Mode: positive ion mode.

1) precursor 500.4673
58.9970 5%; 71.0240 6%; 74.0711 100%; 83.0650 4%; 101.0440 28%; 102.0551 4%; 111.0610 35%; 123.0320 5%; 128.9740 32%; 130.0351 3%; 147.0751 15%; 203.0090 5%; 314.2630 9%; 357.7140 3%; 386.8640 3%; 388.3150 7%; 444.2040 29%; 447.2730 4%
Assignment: No annotation. Elutes at 27.9 min.

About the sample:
Organism: Homo sapiens
Acquired on: Orbitrap Eclipse
Study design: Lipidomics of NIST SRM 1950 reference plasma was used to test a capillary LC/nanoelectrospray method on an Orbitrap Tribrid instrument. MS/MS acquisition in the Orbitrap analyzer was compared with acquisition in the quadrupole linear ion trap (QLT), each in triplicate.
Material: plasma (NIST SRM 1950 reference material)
Method: MS/MS in quadrupole linear ion trap
Dataset: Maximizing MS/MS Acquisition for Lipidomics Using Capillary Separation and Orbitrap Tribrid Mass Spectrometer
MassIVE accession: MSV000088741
